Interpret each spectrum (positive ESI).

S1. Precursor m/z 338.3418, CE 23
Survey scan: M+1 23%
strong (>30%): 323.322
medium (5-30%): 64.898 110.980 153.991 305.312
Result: Ion formula probably C22H44NO+. Some main peaks are unassigned, so the spectrum may be mixed. RT 1653 s.

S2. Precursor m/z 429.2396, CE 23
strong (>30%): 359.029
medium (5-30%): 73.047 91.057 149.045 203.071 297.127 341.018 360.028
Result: Reads as siloxane background ion. The spectrum may be mixed. RT 1654 s.

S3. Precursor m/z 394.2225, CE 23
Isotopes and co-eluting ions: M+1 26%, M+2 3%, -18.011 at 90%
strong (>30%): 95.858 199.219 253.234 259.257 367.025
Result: Ion formula probably C21H32NO6+. A better scan would help confirm this. RT 1652 s.

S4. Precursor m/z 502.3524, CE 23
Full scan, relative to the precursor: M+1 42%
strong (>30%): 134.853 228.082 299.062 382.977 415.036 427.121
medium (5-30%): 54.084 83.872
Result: Reads as siloxane background ion. A better scan would help confirm this. RT 1654 s.

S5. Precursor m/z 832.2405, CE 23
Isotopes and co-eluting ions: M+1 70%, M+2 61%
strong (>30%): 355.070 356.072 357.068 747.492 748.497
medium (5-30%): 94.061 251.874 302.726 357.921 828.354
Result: Reads as siloxane background ion. A better scan would help confirm this. RT 1653 s.

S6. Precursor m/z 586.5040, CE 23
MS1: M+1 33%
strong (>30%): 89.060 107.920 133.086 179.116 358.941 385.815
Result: The ion is C34H68NO6+. Class: Glycerolipids. A better scan would help confirm this. RT 1654 s.

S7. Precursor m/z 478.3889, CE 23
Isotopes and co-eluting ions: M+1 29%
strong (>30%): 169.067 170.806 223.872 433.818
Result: Ion formula probably C29H52NO4+. Some main peaks are unassigned, so the spectrum may be mixed. RT 1654 s.

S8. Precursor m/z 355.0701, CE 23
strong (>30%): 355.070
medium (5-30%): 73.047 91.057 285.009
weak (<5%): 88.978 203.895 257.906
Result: Reads as siloxane background ion. RT 1652 s.

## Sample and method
Organism or sample type: Homo sapiens
Mass spectrometer: Thermo Orbitrap Exploris 240
Time: 24 hours post infection
Material: cultured fibroblast cells
Treatment: mock infection
Strain: HFF-hTERT fibroblasts
This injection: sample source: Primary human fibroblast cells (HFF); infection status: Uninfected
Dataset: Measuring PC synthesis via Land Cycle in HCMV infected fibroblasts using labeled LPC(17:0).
